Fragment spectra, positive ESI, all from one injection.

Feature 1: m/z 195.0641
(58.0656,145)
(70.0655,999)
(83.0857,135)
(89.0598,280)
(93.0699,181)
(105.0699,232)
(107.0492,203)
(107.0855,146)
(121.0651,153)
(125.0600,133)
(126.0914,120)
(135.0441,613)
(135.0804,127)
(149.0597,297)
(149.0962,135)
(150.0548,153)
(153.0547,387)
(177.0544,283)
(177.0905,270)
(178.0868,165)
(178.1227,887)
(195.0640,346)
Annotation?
Losses from the precursor: H2O to 177.0544, C2H2O to 153.0547, CH2O2 to 149.0597, C2H4O2 to 135.0441. Fragments with one fitting formula: 107.0855 C8H11+, 105.0699 C8H9+, 93.0699 C7H9+, 89.0598 C4H9O2+, 83.0857 C6H11+, 58.0656 C3H8N+. RT 79 s.

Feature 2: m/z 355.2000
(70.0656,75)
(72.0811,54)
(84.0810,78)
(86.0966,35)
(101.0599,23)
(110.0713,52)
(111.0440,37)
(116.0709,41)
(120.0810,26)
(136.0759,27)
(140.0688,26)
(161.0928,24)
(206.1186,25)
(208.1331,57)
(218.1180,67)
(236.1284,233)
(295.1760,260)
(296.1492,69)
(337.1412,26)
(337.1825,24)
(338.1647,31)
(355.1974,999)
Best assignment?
Fragments with one fitting formula: 120.0810 C8H10N+, 116.0709 C5H10NO2+, 86.0966 C5H12N+, 84.0810 C5H10N+, 72.0811 C4H10N+, 70.0656 C4H8N+. RT 80 s.

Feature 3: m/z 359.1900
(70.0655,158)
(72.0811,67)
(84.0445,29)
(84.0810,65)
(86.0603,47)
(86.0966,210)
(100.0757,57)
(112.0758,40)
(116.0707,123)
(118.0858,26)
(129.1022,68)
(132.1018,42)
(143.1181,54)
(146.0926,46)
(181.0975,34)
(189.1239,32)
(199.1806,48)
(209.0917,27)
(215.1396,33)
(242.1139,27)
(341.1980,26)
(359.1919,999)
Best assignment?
Fragments with one fitting formula: 118.0858 C5H12NO2+, 116.0707 C5H10NO2+, 86.0966 C5H12N+, 86.0603 C4H8NO+, 84.0810 C5H10N+, 84.0445 C4H6NO+, 72.0811 C4H10N+, 70.0655 C4H8N+. RT 81 s.

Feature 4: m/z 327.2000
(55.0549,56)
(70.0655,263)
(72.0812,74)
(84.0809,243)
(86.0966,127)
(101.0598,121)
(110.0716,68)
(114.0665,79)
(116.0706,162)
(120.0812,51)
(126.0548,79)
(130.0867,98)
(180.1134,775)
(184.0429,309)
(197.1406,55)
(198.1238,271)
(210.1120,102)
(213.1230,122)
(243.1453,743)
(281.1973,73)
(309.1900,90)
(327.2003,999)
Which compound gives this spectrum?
Losses from the precursor: H2O to 309.1900. Fragments with one fitting formula: 120.0812 C8H10N+, 116.0706 C5H10NO2+, 86.0966 C5H12N+, 84.0809 C5H10N+, 72.0812 C4H10N+, 70.0655 C4H8N+, 55.0549 C4H7+. RT 81 s.

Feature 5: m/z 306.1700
(55.0548,78) C4H7+
(70.0654,139) C4H8N+
(72.0809,81) C4H10N+
(82.0654,79) C5H8N+
(84.0809,286) C5H10N+
(86.0965,84) C5H12N+
(95.0607,61)
(100.0757,178) C5H10NO+
(101.0600,99) C5H9O2+
(103.0391,68) C4H7O3+
(113.0709,143)
(118.0866,57) C5H12NO2+ (loss of C12H12O2)
(120.0813,55) C8H10N+ (loss of C9H14O4)
(123.0440,339) C7H7O2+ (loss of C10H17NO2)
(137.0601,63) C8H9O2+ (loss of C9H15NO2)
(188.0704,148) C11H10NO2+ (loss of C6H14O2)
(206.0815,119) C11H12NO3+ (loss of C6H12O)
(233.1164,75) C14H17O3+ (loss of C3H7NO)
(262.1436,353) C15H20NO3+ (loss of C2H4O)
(288.1269,144)
(288.1612,81) C17H22NO3+ (loss of H2O)
(306.1715,999) precursor
Identity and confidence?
Ion C17H24NO4+, likely [M+H]+ of C17H23NO4; structure open. (p = 0.76). RT 81 s.

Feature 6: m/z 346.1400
(70.0655,117) C4H8N+
(72.0811,365) C4H10N+
(83.0494,218) C5H7O+
(84.0809,112) C5H10N+
(86.0966,682) C5H12N+
(95.0493,231) C6H7O+
(102.0915,156) C5H12NO+
(111.0442,999) C6H7O2+
(137.0598,444) C8H9O2+
(146.0714,532) C8H8N3+
(174.0667,120) C9H8N3O+ (loss of C8H12O4)
(176.0819,136) C9H10N3O+ (loss of C8H10O4)
(199.1806,259)
(201.1236,109)
(229.1185,105)
(240.1135,308) C14H14N3O+ (loss of C3H6O4)
(267.1001,113)
(268.1077,207) C15H14N3O2+ (loss of C2H6O3)
(286.1185,550) C15H16N3O3+ (loss of C2H4O2)
(310.1180,244) C17H16N3O3+ (loss of 2 H2O)
(328.1281,209) C17H18N3O4+ (loss of H2O)
(346.1386,254) precursor
What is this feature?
Ion C17H20N3O5+, likely [M+H]+ of C17H19N3O5; structure open. (p = 0.80). RT 83 s.

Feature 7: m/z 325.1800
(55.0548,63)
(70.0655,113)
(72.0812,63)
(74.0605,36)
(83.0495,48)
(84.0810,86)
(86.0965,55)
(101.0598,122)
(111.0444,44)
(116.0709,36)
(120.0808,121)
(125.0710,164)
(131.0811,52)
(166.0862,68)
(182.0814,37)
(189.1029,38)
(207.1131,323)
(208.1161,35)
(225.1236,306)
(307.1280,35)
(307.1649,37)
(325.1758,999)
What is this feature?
Fragments with one fitting formula: 131.0811 C5H11N2O2+, 120.0808 C8H10N+, 116.0709 C5H10NO2+, 86.0965 C5H12N+, 84.0810 C5H10N+, 74.0605 C3H8NO+, 72.0812 C4H10N+, 70.0655 C4H8N+, 55.0548 C4H7+. Formula candidates: C13H29N2O5S+ (score 0.47, explains 93%). RT 84 s.

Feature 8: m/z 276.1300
(70.0654,97) C4H8N+
(72.0811,207) C4H10N+
(84.0809,204) C5H10N+ (loss of C7H9N2NaO3)
(86.0965,139) C5H12N+ (loss of C7H7N2NaO3)
(111.0440,197) C6H7O2+ (loss of C6H12N3NaO)
(120.0809,106) C8H10N+ (loss of C4H9N2NaO3)
(128.0705,71) C6H10NO2+ (loss of C6H9N2NaO)
(129.1023,167) C6H13N2O+ (loss of C6H6NNaO2)
(130.0649,109) C9H8N+ (loss of C3H11N2NaO3)
(132.0809,145) C9H10N+ (loss of C3H9N2NaO3)
(136.0754,80) C8H10NO+ (loss of C4H9N2NaO2)
(144.0810,282) C10H10N+ (loss of C2H9N2NaO3)
(158.0819,96) C7H12NO3+ (loss of C5H7N2Na)
(159.0920,394) C10H11N2+ (loss of C2H8NNaO3)
(170.0604,96) C11H8NO+ (loss of CH11N2NaO2)
(176.0927,164)
(186.0916,220) C12H12NO+ (loss of H7N2NaO2)
(188.0704,131) C11H10NO2+ (loss of CH9N2NaO)
(230.1310,72)
(258.1242,497)
(259.1071,277) C12H16N2NaO3+ (loss of NH3)
(276.1323,999) precursor
Best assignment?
Ion formula probably C12H19N3NaO3+. Another ion of the same compound would help confirm this. (p = 0.55). RT 85 s.

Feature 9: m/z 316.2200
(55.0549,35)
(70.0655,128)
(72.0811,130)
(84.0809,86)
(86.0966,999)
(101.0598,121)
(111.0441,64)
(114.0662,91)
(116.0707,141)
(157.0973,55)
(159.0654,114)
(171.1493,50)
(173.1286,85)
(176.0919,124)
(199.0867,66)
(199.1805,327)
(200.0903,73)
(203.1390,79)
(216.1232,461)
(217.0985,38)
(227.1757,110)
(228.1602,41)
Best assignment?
Fragments with one fitting formula: 116.0707 C5H10NO2+, 86.0966 C5H12N+, 84.0809 C5H10N+, 72.0811 C4H10N+, 70.0655 C4H8N+. RT 85 s.

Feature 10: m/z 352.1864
(70.0655,156) C4H8N+
(72.0811,830) C4H10N+
(81.0338,50) C5H5O+
(84.0809,195) C5H10N+
(86.0966,161) C5H12N+
(116.0709,54) C5H10NO2+
(118.0860,50) C5H12NO2+
(120.0807,160) C8H10N+
(123.0441,49) C7H7O2+
(129.1023,61) C6H13N2O+
(136.0758,847) C8H10NO+
(141.0657,49) C6H9N2O2+
(143.1180,999) C7H15N2O+
(159.0788,59)
(165.0549,156) C9H9O3+ (loss of C8H17N3O2)
(166.0862,101) C9H12NO2+ (loss of C8H14N2O3)
(171.1130,367) C8H15N2O2+ (loss of C9H11NO3)
(182.0812,250) C9H12NO3+ (loss of C8H14N2O2)
(207.1130,354) C11H15N2O2+ (loss of C6H11NO3)
(235.1074,117) C12H15N2O3+ (loss of C5H11NO2)
(335.1606,54) C17H23N2O5+ (loss of NH3)
(352.1862,163) precursor
Annotation?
Tentatively Val-Ala-Tyr, CC(NC(=O)C(N)C(C)C)C(=O)NC(Cc1ccc(O)cc1)C(=O)O or a related isomer (C17H25N3O5, [M+H]+). (p = 0.52). RT 86 s.
Chance of each structure for C17H25N3O5 [M+H]+: Val-Ala-Tyr, CC(NC(=O)C(N)C(C)C)C(=O)NC(Cc1ccc(O)cc1)C(=O)O, p=0.36; Ala-Val-Tyr, CC(N)C(=O)NC(C(=O)NC(Cc1ccc(O)cc1)C(=O)O)C(C)C, p=0.03; not listed, p=0.61

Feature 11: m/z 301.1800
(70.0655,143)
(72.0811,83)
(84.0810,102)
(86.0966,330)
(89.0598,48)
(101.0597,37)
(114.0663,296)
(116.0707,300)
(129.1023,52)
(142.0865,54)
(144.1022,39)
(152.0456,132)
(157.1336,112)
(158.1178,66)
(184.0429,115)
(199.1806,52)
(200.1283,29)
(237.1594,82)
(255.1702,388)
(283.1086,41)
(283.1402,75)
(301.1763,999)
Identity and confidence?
Fragments with one fitting formula: 89.0598 C4H9O2+, 86.0966 C5H12N+, 84.0810 C5H10N+, 72.0811 C4H10N+, 70.0655 C4H8N+. RT 86 s.

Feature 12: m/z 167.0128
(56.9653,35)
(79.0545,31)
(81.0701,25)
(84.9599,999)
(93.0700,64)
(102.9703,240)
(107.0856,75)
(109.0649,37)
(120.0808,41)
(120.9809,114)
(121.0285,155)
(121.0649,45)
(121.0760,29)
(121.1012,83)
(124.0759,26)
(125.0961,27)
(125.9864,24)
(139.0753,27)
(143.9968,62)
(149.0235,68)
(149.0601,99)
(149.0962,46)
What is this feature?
Likely calcium adduct ion: CaC5H7N2O2+. A better scan would help confirm this. (p = 0.74). RT 87 s.

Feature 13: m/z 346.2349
(70.0655,83) C4H8N+
(72.0811,271) C4H10N+
(83.0492,42) C5H7O+
(84.0810,49) C5H10N+
(86.0966,999) C5H12N+
(95.0491,43) C6H7O+
(102.0549,47) C4H8NO2+
(111.0441,169) C6H7O2+
(116.0707,49) C5H10NO2+
(118.0864,38)
(146.0713,93) C8H8N3+
(183.1128,48) C9H15N2O2+ (loss of C7H17NO3)
(199.1805,377) C11H23N2O+ (loss of C5H9NO4)
(201.1233,132) C9H17N2O3+ (loss of C7H15NO2)
(215.1399,50) C10H19N2O3+ (loss of C6H13NO2)
(227.1757,123) C12H23N2O2+ (loss of C4H9NO3)
(229.1182,136) C10H17N2O4+ (loss of C6H15NO)
(233.1499,45) C10H21N2O4+ (loss of C6H11NO)
(240.1134,53)
(286.1180,92)
(310.1179,44)
(328.1304,52)
Annotation?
Tentatively Leu-Thr-Ile, CCC(C)C(NC(=O)C(NC(=O)C(N)CC(C)C)C(C)O)C(=O)O or a related isomer (C16H31N3O5, [M+H]+). Likely class: Polypeptides. (p = 0.51). RT 88 s.

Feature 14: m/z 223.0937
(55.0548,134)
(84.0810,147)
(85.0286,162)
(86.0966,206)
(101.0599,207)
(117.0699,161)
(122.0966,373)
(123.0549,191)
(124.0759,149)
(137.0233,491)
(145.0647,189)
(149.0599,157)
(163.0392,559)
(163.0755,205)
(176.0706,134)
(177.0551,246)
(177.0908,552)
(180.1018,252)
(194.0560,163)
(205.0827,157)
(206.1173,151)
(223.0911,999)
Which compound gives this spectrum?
Losses from the precursor: H2O to 205.0827. Fragments with one fitting formula: 86.0966 C5H12N+, 85.0286 C4H5O2+, 84.0810 C5H10N+, 55.0548 C4H7+. RT 88 s.

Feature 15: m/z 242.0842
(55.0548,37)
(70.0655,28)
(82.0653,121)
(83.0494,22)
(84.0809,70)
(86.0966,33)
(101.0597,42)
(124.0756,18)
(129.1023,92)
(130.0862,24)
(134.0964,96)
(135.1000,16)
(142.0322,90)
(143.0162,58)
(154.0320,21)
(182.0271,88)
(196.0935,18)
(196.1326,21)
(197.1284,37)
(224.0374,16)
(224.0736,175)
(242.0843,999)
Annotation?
Losses from the precursor: H2O to 224.0736. Formula candidates: C11H16NO3S+ (score 0.83, explains 80%). Top candidate: [M+H]+ of C11H15NO3S. If C11H16NO3S+: fragment formulas: 224.0736 C11H14NO2S+, 182.0271 C8H8NO2S+, 154.0320 C7H8NOS+, 143.0162 C6H7O2S+, 142.0322 C6H8NOS+, 134.0964 C9H12N+, 130.0862 C6H12NO2+, 124.0756 C7H10NO+, 101.0597 C5H9O2+, 86.0966 C5H12N+, 84.0809 C5H10N+, 83.0494 C5H7O+, 82.0653 C5H8N+, 70.0655 C4H8N+, 55.0548 C4H7+. RT 89 s.

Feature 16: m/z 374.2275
(69.0703,23)
(70.0655,95) C4H8N+
(72.0812,75) C4H10N+
(74.0603,52) C3H8NO+
(84.0809,144) C5H10N+
(86.0966,999) C5H12N+
(87.0998,32)
(88.0394,22)
(129.1023,252) C6H13N2O+
(130.0502,27)
(130.0865,22)
(130.1056,23)
(137.0598,31)
(138.0548,26)
(144.0807,48) C10H10N+
(146.0921,26)
(148.0605,91) C5H10NO4+
(174.1126,33)
(199.1806,368) C11H23N2O+ (loss of C6H9NO5)
(200.1837,23)
(227.1756,126) C12H23N2O2+ (loss of C5H9NO4)
(261.1441,95) C11H21N2O5+ (loss of C6H11NO)
Which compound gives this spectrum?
Tentatively Ile-Ile-Glu, CCC(C)C(N)C(=O)NC(C(=O)NC(CCC(=O)O)C(=O)O)C(C)CC or a related isomer (C17H31N3O6, [M+H]+). (p = 0.51). RT 89 s.
Chance of each structure for C17H31N3O6 [M+H]+: Ile-Ile-Glu, CCC(C)C(N)C(=O)NC(C(=O)NC(CCC(=O)O)C(=O)O)C(C)CC, p=0.16; Leu-Leu-Glu, CC(C)CC(N)C(=O)NC(CC(C)C)C(=O)NC(CCC(=O)O)C(=O)O, p=0.10; Ile-Leu-Glu, CCC(C)C(N)C(=O)NC(CC(C)C)C(=O)NC(CCC(=O)O)C(=O)O, p=0.07; Leu-Ile-Glu, CCC(C)C(NC(=O)C(N)CC(C)C)C(=O)NC(CCC(=O)O)C(=O)O, p=0.05; not listed, p=0.62

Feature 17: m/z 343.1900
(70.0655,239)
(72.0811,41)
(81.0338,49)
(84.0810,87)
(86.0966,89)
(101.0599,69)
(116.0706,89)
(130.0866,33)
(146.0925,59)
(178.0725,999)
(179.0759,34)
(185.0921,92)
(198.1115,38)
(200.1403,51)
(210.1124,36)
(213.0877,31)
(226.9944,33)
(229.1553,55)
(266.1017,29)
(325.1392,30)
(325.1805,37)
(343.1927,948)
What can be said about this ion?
Fragments with one fitting formula: 116.0706 C5H10NO2+, 86.0966 C5H12N+, 84.0810 C5H10N+, 70.0655 C4H8N+. RT 90 s.

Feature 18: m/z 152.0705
(56.9653,87)
(79.0544,48) C6H7+ (loss of C2H3NO2)
(81.0701,47) C6H9+ (loss of C2HNO2)
(91.0543,34)
(93.0700,85) C7H9+ (loss of CHNO2)
(95.0492,34)
(95.0856,54)
(105.0699,47)
(107.0492,59) C7H7O+ (loss of CH3NO)
(107.0856,137)
(109.0648,30)
(109.1013,65)
(110.0601,999) C6H8NO+ (loss of C2H2O)
(111.0441,81) C6H7O2+ (loss of C2H3N)
(111.0636,36)
(123.0804,83)
(125.0599,50) C7H9O2+ (loss of HCN)
(134.0600,56) C8H8NO+ (loss of H2O)
(135.1167,33)
(137.0599,50)
(138.0256,34)
(152.0707,892) precursor
Which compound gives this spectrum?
Ion C8H10NO2+, likely [M+H]+ of C8H9NO2; structure open. (p = 0.82). RT 90 s.
Chance of each structure for C8H9NO2 [M+H]+: Acetaminophen, CC(=O)Nc1ccc(O)cc1, p=0.35; 3-Acetamidophenol, CC(=O)Nc1cccc(O)c1, p=0.13; N-(6-oxocyclohexa-1,4-dien-1-yl)acetamide, CC(=O)NC1=CCC=CC1=O, p=0.03; not listed, p=0.49

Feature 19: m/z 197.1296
(70.0655,114) C4H8N+ (loss of C6H9NO2)
(72.0811,137) C4H10N+ (loss of C6H7NO2)
(84.0810,378) C5H10N+ (loss of C5H7NO2)
(91.0544,69) C7H7+ (loss of C3H10N2O2)
(93.0698,61) C7H9+ (loss of C3H8N2O2)
(109.0648,65) C7H9O+ (loss of C3H8N2O)
(120.0808,111) C8H10N+ (loss of C2H7NO2)
(123.0807,66) C8H11O+ (loss of C2H6N2O)
(129.1021,60) C6H13N2O+ (loss of C4H4O)
(130.0863,139) C6H12NO2+ (loss of C4H5N)
(134.0965,999) C9H12N+ (loss of CH5NO2)
(137.0597,105) C8H9O2+ (loss of C2H8N2)
(151.0393,199)
(151.0754,128) C9H11O2+ (loss of CH6N2)
(151.0869,80) C8H11N2O+ (loss of C2H6O)
(152.0705,71) C8H10NO2+ (loss of C2H7N)
(154.0857,64) C8H12NO2+ (loss of C2H5N)
(159.0681,102)
(168.0256,69)
(179.0688,112)
(179.0843,61)
(197.1286,572) precursor
Identity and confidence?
Ion C10H17N2O2+, likely [M+H]+ of C10H16N2O2; structure open. (p = 0.87). RT 91 s.
Chance of each structure for C10H16N2O2 [M+H]+: alpha-Amino-1H-pyrrole-1-hexanoic acid, NC(CCCCn1cccc1)C(=O)O, p=0.43; Amyclenomycin, NC1C=CC(CCC(N)C(=O)O)C=C1, p=0.04; not listed, p=0.53

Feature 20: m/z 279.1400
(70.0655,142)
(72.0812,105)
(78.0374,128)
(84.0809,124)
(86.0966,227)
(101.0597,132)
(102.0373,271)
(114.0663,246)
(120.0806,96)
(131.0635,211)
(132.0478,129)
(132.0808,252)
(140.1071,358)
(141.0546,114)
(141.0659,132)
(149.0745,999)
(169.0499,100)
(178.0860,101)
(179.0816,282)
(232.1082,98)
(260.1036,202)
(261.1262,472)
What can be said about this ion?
Fragments with one fitting formula: 72.0812 C4H10N+, 70.0655 C4H8N+. RT 92 s.

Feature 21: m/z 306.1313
(55.0548,119) C4H7+
(59.0497,25) C3H7O+
(70.0655,46) C4H8N+
(72.0811,32) C4H10N+
(83.0493,53) C5H7O+
(84.0810,49) C5H10N+
(86.0966,45) C5H12N+
(101.0598,188) C5H9O2+
(104.0528,21)
(120.0809,41) C8H10N+ (loss of C8H10O5)
(122.0236,46) C6H4NO2+ (loss of C10H16O3)
(127.0392,22) C6H7O3+ (loss of C10H13NO2)
(129.1024,21)
(137.0598,87) C8H9O2+ (loss of C8H11NO3)
(138.0633,46)
(139.0649,40)
(184.0430,28)
(188.0707,360) C11H10NO2+ (loss of C5H10O3)
(189.0740,21)
(206.0814,265) C11H12NO3+ (loss of C5H8O2)
(288.1224,60) C16H18NO4+ (loss of H2O)
(306.1325,999) precursor
Annotation?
Ion formula probably C16H20NO5+. (p = 0.74). RT 92 s.

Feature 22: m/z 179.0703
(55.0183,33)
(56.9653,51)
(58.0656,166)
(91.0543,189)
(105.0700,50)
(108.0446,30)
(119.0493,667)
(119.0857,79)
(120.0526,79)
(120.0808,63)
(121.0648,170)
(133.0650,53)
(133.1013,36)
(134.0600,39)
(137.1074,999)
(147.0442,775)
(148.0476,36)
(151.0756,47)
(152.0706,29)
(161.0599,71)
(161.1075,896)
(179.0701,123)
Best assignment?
Composition C10H11O3+; not identified further. RT 93 s.

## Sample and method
Source: Homo sapiens
Mass spectrometer: Q Exactive
Clinical group: healthy
Method: C18 positive ESI, Q Exactive
Extract: ethanol-water (9:1)
Material: feces
Dataset: Amerindians UrbanizationGradient
Keywords: feces, urine, skin, urban
